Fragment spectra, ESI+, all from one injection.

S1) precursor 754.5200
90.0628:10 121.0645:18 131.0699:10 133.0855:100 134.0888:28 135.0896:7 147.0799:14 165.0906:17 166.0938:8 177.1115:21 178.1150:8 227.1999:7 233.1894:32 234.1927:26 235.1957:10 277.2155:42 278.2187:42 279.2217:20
Ion formula probably C38H74NO13+. The selected precursor is its M+2 isotope peak. It comes off at 768 s.

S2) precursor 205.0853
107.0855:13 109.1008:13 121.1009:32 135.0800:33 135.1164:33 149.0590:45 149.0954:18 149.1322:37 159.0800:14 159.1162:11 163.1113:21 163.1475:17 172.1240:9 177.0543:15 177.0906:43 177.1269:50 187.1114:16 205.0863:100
Ion formula probably C12H13O3+. It comes off at 770 s.
Possible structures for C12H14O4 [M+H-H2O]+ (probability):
4-(4-ethoxyphenyl)-4-oxobutanoic acid, CCOc1ccc(C(=O)CCC(=O)O)cc1, p=0.17
something else, p=0.83
Fragment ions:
m/z 107.0855 C8H11+ (loss of C4H2O3)
m/z 121.1009 C9H13+ (loss of C3O3)
m/z 135.0800 C9H11O+ (loss of C3H2O2)
m/z 149.0590 C9H9O2+ (loss of C3H4O)
m/z 149.0954 C10H13O+ (loss of C2O2)
m/z 159.0800 C11H11O+ (loss of CH2O2)
m/z 177.0543 C10H9O3+ (loss of C2H4)
m/z 177.0906 C11H13O2+ (loss of CO)
m/z 205.0863 precursor

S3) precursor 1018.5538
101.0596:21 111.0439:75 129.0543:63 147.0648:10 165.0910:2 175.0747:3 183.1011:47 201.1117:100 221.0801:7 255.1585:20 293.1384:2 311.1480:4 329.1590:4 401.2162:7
Likely formula C50H80O20 ([M+NH4]+, ion C50H84NO20+). It comes off at 771 s.
Possible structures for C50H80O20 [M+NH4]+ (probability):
O=C1CCCCC(=O)OCCCCOC(=O)CCCCC(=O)OCCCCOC(=O)CCCCC(=O)OCCCCOC(=O)CCCCC(=O)OCCCCOC(=O)CCCCC(=O)OCCCCO1, p=0.20
something else, p=0.80
Fragment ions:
m/z 101.0596 C5H9O2+
m/z 111.0439 C6H7O2+
m/z 129.0543 C6H9O3+
m/z 147.0648 C6H11O4+
m/z 183.1011 C10H15O3+
m/z 201.1117 C10H17O4+
m/z 221.0801 C12H13O4+
m/z 255.1585 C14H23O4+
m/z 401.2162 C20H33O8+

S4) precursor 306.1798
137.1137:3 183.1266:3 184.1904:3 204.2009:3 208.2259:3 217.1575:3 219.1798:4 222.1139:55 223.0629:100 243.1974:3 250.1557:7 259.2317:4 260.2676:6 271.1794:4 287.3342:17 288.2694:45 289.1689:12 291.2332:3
Ion formula probably C16H24N3O3+. A better scan would help confirm this. Some main peaks are unassigned, so the spectrum may be mixed. It comes off at 777 s.

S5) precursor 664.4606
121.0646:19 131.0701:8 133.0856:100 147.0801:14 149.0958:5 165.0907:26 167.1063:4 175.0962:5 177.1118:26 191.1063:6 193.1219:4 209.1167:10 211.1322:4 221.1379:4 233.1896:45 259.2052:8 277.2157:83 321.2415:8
[M+NH4]+ of C34H62O11; a weak lead is Oxtoxynol-10, CC(C)(C)CC(C)(C)c1ccc(OCCOCCOCCOCCOCCOCCOCCOCCOCCOCCO)cc1 or something close to it. It comes off at 783 s.
Possible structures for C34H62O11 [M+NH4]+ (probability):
Oxtoxynol-10, CC(C)(C)CC(C)(C)c1ccc(OCCOCCOCCOCCOCCOCCOCCOCCOCCOCCO)cc1, p=0.32
CCCCCCCCc1ccc(OCCOCCOCCOCCOCCOCCOCCOCCOCCOCCO)cc1, p=0.09
CCCCCC(C)(C)c1ccc(OCCOCCOCCOCCOCCOCCOCCOCCOCCOCCO)cc1, p=0.03
something else, p=0.56
Fragment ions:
m/z 121.0646 C8H9O+
m/z 131.0701 C6H11O3+
m/z 133.0856 C6H13O3+
m/z 147.0801 C10H11O+
m/z 149.0958 C10H13O+
m/z 165.0907 C10H13O2+
m/z 167.1063 C10H15O2+
m/z 175.0962 C8H15O4+
m/z 177.1118 C8H17O4+
m/z 191.1063 C12H15O2+
m/z 209.1167 C12H17O3+
m/z 233.1896 C16H25O+
m/z 259.2052 C18H27O+
m/z 277.2157 C18H29O2+
m/z 321.2415 C20H33O3+

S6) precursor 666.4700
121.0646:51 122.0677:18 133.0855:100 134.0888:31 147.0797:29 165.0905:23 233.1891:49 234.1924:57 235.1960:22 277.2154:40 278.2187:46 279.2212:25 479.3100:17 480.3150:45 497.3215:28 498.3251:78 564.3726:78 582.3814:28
Fragments with one fitting formula: 121.0646 C8H9O+. It comes off at 785 s.

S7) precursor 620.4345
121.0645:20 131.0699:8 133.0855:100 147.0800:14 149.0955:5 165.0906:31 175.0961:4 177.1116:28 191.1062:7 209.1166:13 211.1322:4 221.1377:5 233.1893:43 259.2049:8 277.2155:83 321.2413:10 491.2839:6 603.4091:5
[M+NH4]+ of C32H58O10; a weak lead is CCCCCCCCc1ccc(OCCOCCOCCOCCOCCOCCOCCOCCOCCO)cc1 or something close to it. It comes off at 788 s.
Possible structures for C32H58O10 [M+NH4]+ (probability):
Igepal CA, CC(C)(C)CC(C)(C)c1ccc(OCCOCCOCCOCCOCCOCCOCCOCCOCCO)cc1, p=0.30
CCCCCCCCc1ccc(OCCOCCOCCOCCOCCOCCOCCOCCOCCO)cc1, p=0.14
something else, p=0.56
Fragment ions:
m/z 121.0645 C8H9O+
m/z 131.0699 C6H11O3+
m/z 133.0855 C6H13O3+
m/z 147.0800 C10H11O+
m/z 149.0955 C10H13O+
m/z 165.0906 C10H13O2+
m/z 175.0961 C8H15O4+
m/z 177.1116 C8H17O4+
m/z 191.1062 C12H15O2+
m/z 209.1166 C12H17O3+
m/z 221.1377 C10H21O5+
m/z 233.1893 C16H25O+
m/z 259.2049 C18H27O+
m/z 277.2155 C18H29O2+
m/z 321.2413 C20H33O3+
m/z 491.2839 C24H43O10+
m/z 603.4091 C32H59O10+ (loss of NH3)

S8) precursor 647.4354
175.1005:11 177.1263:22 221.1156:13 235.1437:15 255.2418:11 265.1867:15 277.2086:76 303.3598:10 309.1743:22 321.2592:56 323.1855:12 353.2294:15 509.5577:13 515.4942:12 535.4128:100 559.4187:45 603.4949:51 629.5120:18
The ion is C34H63O11+. A better scan would help confirm this. Some main peaks are unassigned, so the spectrum may be mixed. It comes off at 794 s.

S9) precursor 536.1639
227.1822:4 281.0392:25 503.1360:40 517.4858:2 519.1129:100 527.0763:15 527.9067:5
Likely siloxane background ion. A better scan would help confirm this. It comes off at 795 s.

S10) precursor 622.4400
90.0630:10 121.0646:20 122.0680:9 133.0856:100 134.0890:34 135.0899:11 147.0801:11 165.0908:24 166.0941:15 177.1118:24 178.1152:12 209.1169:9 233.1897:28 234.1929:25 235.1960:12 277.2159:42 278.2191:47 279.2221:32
Likely formula C32H58O10 ([M+NH4]+, ion C32H62NO10+). The selected precursor is its M+2 isotope peak. It comes off at 799 s.

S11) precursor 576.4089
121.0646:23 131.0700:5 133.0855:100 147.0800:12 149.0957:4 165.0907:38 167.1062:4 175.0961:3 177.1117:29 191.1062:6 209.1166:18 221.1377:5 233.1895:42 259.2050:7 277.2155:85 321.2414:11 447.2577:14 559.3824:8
[M+NH4]+ of C30H54O9; a weak lead is Anapoe-X-114, CC(C)(C)CC(C)(C)c1ccc(OCCOCCOCCOCCOCCOCCOCCOCCO)cc1 or something close to it. It comes off at 806 s.
Possible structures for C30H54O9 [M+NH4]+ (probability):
Anapoe-X-114, CC(C)(C)CC(C)(C)c1ccc(OCCOCCOCCOCCOCCOCCOCCOCCO)cc1, p=0.36
something else, p=0.64
Fragment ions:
m/z 121.0646 C8H9O+
m/z 131.0700 C6H11O3+
m/z 133.0855 C6H13O3+
m/z 147.0800 C10H11O+
m/z 149.0957 C10H13O+
m/z 165.0907 C10H13O2+
m/z 177.1117 C8H17O4+
m/z 191.1062 C12H15O2+
m/z 209.1166 C12H17O3+
m/z 221.1377 C10H21O5+
m/z 233.1895 C16H25O+
m/z 259.2050 C18H27O+
m/z 277.2155 C18H29O2+
m/z 447.2577 C22H39O9+
m/z 559.3824 C30H55O9+ (loss of NH3)

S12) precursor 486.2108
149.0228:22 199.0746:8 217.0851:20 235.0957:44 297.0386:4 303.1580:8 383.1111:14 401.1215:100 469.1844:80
Likely formula C26H28O8 ([M+NH4]+, ion C26H32NO8+). It comes off at 812 s.
Possible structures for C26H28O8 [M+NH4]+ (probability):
CC1(C)COC(=O)c2cccc(c2)C(=O)OCC(C)(C)COC(=O)c2cccc(c2)C(=O)OC1, p=0.17
CC1(C)COC(=O)c2ccc(cc2)C(=O)OCC(C)(C)COC(=O)c2ccc(cc2)C(=O)OC1, p=0.16
O=C1OCCCCCOC(=O)c2ccc(cc2)C(=O)OCCCCCOC(=O)c2ccc1cc2, p=0.15
CC1(C)COC(=O)c2ccccc2C(=O)OCC(C)(C)COC(=O)c2ccccc2C(=O)OC1, p=0.04
something else, p=0.48
Fragment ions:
m/z 149.0228 C8H5O3+
m/z 199.0746 C13H11O2+
m/z 217.0851 C13H13O3+
m/z 235.0957 C13H15O4+
m/z 303.1580 C18H23O4+
m/z 383.1111 C21H19O7+
m/z 401.1215 C21H21O8+ (loss of C5H11N)
m/z 469.1844 C26H29O8+ (loss of NH3)

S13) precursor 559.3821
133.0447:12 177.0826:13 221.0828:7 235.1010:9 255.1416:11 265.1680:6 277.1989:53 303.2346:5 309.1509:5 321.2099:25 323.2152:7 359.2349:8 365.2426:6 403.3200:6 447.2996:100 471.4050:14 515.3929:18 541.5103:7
The ion is C30H55O9+. A better scan would help confirm this. It comes off at 816 s.

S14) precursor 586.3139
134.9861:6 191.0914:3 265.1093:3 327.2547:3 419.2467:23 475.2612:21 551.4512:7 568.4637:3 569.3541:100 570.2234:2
The ion is C36H44NO6+. A better scan would help confirm this. Some main peaks are unassigned, so the spectrum may be mixed. It comes off at 820 s.

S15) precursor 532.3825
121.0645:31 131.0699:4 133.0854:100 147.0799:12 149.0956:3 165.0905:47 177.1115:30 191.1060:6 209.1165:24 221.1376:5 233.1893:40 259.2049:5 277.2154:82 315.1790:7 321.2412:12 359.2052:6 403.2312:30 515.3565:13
[M+NH4]+ of C28H50O8; a weak lead is CC(C)(C)CC(C)(C)c1ccc(OCCOCCOCCOCCOCCOCCOCCO)cc1 or something close to it. It comes off at 821 s.
Possible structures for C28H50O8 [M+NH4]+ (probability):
CC(C)(C)CC(C)(C)c1ccc(OCCOCCOCCOCCOCCOCCOCCO)cc1, p=0.43
something else, p=0.57
Fragment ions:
m/z 121.0645 C8H9O+
m/z 147.0799 C10H11O+
m/z 165.0905 C10H13O2+
m/z 191.1060 C12H15O2+
m/z 209.1165 C12H17O3+
m/z 233.1893 C16H25O+
m/z 259.2049 C18H27O+
m/z 277.2154 C18H29O2+
m/z 315.1790 C16H27O6+
m/z 359.2052 C18H31O7+
m/z 403.2312 C20H35O8+
m/z 515.3565 C28H51O8+ (loss of NH3)

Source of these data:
Organism: Homo sapiens
Mass spectrometer: LTQ Orbitrap Velos
Run details: time: 0 h; method: lipidomics LC-MS/MS, HSST3 column, positive mode; treatment: mock infection (control); material: primary lung fibroblasts
Dataset: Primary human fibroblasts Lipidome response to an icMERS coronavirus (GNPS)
